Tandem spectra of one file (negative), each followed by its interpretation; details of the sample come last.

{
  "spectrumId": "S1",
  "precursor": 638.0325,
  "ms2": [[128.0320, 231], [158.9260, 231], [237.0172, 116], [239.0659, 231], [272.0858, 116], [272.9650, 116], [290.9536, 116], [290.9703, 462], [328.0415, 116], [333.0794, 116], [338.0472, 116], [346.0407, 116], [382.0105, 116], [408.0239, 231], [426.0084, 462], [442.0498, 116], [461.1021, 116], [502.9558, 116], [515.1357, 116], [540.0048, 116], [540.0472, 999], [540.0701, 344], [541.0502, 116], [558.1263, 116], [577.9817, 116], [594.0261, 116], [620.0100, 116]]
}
Ion formula probably C15H23N5O17P3-. This scan alone may not settle the call. Retention time: 8.1 min.

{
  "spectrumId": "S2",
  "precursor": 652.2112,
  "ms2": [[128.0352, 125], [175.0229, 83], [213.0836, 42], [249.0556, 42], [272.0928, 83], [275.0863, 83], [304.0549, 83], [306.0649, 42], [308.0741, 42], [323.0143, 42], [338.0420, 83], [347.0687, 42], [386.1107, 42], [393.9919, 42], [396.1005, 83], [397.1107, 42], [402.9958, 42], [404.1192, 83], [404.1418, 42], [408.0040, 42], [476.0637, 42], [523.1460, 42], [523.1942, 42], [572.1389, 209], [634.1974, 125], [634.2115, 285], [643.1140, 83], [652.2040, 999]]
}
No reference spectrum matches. Formula candidates: C30H39NO13P- (78% of fragment height). The first would be C30H40NO13P as [M-H]-. Under C30H39NO13P-: assigned ions: 634.2115 C30H37NO12P-, 476.0637 C17H19NO13P-, 396.1005 C21H19NO5P-, 386.1107 C16H20NO10-, 175.0229 C6H7O6-, 128.0352 C5H6NO3-. Neutral losses: H2O to 634.1974. The spectrum may be mixed. Retention time: 8.1 min.

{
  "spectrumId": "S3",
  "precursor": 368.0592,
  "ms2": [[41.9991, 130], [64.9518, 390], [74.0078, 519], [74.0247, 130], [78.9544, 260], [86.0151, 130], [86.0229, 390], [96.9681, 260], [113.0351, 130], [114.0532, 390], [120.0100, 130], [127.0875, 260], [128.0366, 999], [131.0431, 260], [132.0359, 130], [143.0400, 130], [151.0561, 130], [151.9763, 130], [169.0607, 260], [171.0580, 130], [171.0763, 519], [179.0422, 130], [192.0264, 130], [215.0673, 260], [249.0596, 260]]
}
Ion formula probably C11H18N3O7S2-. Retention time: 8.1 min.
Annotated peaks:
171.0763 C7H11N2O3-
169.0607 C7H9N2O3-
151.0561 C4H11N2O2S-
128.0366 C5H6NO3-
127.0875 C6H11N2O-
113.0351 C4H5N2O2-
86.0229 C3H4NO2-
74.0247 C2H4NO2-
74.0078 C2H4NS-
64.9518 HS2-
41.9991 CNO-
Possible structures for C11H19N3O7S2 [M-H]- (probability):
NC(CCC(=O)NC(CSSCC(N)C(=O)O)C(=O)O)C(=O)O, p=0.38
gamma-glutamylcystine, NC(CCC(=O)C(SSCC(N)C(=O)O)C(N)C(=O)O)C(=O)O, p=0.04
not listed, p=0.58

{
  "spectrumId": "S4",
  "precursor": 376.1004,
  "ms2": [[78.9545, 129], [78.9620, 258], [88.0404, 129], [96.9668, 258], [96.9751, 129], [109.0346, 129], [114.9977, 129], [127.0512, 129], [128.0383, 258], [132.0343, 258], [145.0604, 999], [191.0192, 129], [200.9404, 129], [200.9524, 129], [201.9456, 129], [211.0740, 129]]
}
C13H18N3O10-; most likely C13H19N3O10 as [M-H]-. No structure assigned. This scan alone may not settle the call. Retention time: 8.2 min.
Annotated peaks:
211.0740 C9H11N2O4-
191.0192 C6H7O7-
145.0604 C5H9N2O3-
127.0512 C5H7N2O2-
88.0404 C3H6NO2-
Possible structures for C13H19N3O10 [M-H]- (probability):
Glu-Asp-Asp, NC(CCC(=O)O)C(=O)NC(CC(=O)O)C(=O)NC(CC(=O)O)C(=O)O, p=0.17
NC(CCC(=O)NC(CC(=O)O)C(=O)NC(CC(=O)O)C(=O)O)C(=O)O (in silico), p=0.14
not listed, p=0.69

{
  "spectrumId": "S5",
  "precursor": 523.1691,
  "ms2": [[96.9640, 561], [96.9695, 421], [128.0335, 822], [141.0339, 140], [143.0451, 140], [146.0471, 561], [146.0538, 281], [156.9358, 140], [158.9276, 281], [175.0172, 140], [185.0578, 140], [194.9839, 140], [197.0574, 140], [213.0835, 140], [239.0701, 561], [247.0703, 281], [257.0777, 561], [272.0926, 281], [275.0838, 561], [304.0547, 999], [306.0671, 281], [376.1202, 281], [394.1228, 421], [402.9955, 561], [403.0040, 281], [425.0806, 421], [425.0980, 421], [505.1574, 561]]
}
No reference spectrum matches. Formula candidates: C23H30FN4O5P2- (87% of fragment height). Neutral losses: H2O to 505.1574, C5H7NO3 to 394.1228. The spectrum may be mixed. Retention time: 8.2 min.

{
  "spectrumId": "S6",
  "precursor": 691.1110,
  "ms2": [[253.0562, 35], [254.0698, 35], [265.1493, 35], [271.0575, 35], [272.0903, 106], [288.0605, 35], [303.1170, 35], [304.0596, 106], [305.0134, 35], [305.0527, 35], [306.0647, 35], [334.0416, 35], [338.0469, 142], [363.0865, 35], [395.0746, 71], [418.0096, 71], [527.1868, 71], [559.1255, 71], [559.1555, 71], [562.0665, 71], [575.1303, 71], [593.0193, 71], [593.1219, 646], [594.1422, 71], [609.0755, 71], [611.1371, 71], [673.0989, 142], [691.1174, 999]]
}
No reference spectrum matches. No confident formula. Neutral losses: H2O to 673.0989, C5H7NO3 to 562.0665. Retention time: 8.2 min.

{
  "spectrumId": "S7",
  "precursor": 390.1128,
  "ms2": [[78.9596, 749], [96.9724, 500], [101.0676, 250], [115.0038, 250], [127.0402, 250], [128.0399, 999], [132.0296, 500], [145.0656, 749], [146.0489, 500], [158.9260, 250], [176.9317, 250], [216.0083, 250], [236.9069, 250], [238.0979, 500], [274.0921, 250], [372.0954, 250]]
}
The ion is C14H20N3O10-. This scan alone may not settle the call. Much of the strong signal is not assigned to this ion. Retention time: 8.2 min.

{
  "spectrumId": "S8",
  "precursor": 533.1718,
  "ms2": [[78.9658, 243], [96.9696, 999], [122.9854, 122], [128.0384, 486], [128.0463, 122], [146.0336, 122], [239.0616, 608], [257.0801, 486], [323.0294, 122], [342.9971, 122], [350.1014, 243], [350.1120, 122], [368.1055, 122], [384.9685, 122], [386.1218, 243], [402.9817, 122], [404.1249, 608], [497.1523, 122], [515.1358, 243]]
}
Ion formula probably C20H29N4O13-. Another ion of the same compound would help confirm this. Retention time: 8.2 min.
Annotated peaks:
497.1523 C20H25N4O11- loss of 2 H2O
386.1218 C15H20N3O9-
342.9971 C12H7O12-
323.0294 C4H11N4O13-
128.0463 C4H6N3O2-

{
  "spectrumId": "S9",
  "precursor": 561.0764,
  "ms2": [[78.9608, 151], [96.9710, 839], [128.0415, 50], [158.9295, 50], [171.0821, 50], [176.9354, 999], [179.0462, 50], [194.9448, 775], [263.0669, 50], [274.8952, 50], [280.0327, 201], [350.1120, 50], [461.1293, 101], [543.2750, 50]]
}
Reads as inorganic or metal-containing ion. Retention time: 8.2 min.

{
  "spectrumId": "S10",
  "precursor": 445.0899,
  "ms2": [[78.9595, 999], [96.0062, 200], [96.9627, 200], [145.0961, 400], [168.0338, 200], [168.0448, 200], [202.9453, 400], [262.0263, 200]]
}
Reads as inorganic or metal-containing ion. This scan alone may not settle the call. Retention time: 8.2 min.

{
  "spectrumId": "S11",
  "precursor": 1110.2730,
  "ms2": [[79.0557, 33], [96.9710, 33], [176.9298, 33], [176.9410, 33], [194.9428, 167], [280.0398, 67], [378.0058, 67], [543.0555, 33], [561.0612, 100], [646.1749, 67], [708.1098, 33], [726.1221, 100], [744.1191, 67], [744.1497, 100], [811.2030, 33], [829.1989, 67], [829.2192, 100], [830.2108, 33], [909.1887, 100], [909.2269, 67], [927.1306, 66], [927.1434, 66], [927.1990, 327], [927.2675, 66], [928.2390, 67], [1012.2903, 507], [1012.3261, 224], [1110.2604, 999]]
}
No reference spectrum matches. No confident formula. Neutral losses: H3PO4 to 1012.2903. Small ions: 79.0557 C6H7-. Retention time: 8.2 min.

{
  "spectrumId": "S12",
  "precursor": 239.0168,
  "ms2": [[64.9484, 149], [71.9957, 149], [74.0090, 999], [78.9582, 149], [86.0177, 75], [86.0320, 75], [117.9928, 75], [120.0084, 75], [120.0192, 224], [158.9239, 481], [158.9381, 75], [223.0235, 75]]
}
Likely Cystine, NC(CSSCC(N)C(=O)O)C(=O)O (C6H12N2O4S2, [M-H]-). Much of the strong signal is not assigned to this ion. Retention time: 8.3 min.

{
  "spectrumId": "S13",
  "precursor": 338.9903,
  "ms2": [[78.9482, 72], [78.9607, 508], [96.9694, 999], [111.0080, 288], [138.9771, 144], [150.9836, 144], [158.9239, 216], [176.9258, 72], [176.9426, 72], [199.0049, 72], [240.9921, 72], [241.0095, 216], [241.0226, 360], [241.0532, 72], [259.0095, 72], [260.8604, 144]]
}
Ion formula probably C6H13O12P2-. This spectrum alone may not be enough to confirm it. Retention time: 8.3 min.
Annotated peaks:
241.0095 C6H10O8P- loss of H3PO4
111.0080 C5H3O3-
96.9694 H2O4P-
78.9607 O3P-
Possible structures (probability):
1,6-di-O-phosphono-fructose, O=C(COP(=O)(O)O)C(O)C(O)C(O)COP(=O)(O)O as [M-H]-, p=0.23
Dihydroxyacetone phosphate, O=C(CO)COP(=O)(O)O as [2M-H]-, p=0.12
Fosfructose, O=P(O)(O)OCC1OC(O)(COP(=O)(O)O)C(O)C1O as [M-H]-, p=0.09
not listed, p=0.56

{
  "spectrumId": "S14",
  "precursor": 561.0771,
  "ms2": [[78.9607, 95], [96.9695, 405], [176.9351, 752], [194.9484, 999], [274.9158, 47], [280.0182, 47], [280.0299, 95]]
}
Reads as inorganic or metal-containing ion. Retention time: 8.3 min.

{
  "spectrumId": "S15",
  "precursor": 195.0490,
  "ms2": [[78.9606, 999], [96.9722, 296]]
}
Ion formula probably C6H11O7-. This scan alone may not settle the call. Much of the strong signal is not assigned to this ion. The spectrum may be mixed. Retention time: 8.3 min.

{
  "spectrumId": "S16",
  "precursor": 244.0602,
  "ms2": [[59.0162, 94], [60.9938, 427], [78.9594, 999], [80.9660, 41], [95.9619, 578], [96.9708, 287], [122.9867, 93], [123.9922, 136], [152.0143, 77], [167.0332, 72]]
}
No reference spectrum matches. Formula candidates: C6H15NO7P- (76% of fragment height). Retention time: 8.3 min.

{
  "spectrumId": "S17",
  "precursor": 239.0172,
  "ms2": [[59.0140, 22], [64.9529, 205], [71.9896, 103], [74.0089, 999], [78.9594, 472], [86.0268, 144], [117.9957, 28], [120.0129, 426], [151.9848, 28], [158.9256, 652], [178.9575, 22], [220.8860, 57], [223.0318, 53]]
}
Likely Cystine, NC(CSSCC(N)C(=O)O)C(=O)O (C6H12N2O4S2, [M-H]-). Much of the strong signal is not assigned to this ion. Retention time: 8.4 min.

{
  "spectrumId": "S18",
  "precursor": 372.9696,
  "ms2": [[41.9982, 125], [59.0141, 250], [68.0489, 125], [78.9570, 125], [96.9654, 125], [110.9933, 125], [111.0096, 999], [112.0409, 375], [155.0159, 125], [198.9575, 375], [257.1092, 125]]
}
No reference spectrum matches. No confident formula. Small ions: 112.0409 C5H6NO2-, 59.0141 C2H3O2-. Retention time: 8.5 min.

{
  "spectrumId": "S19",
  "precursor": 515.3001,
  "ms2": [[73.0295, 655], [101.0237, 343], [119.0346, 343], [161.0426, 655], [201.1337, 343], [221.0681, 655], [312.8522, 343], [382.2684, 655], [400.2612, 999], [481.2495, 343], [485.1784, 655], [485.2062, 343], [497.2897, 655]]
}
C21H39N8O7-; most likely C21H40N8O7 as [M-H]-. No structure assigned. This scan alone may not settle the call. The spectrum may be mixed. Retention time: 8.5 min.
Annotated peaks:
481.2495 C20H33N8O6- loss of CH6O
101.0237 C4H5O3-
73.0295 C3H5O2-

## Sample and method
Species: Homo sapiens
Instrument: ABI Sciex 6600 TripleTOF
Sample: material: Cultured cells; genotype: circLARP2 knockout; strain: PLC/PRF/5 (PLC) hepatocellular carcinoma cell line; chromatography: HILIC; ACQUITY UPLC BEH Amide (100 x 2.1mm,1.7um)
Dataset: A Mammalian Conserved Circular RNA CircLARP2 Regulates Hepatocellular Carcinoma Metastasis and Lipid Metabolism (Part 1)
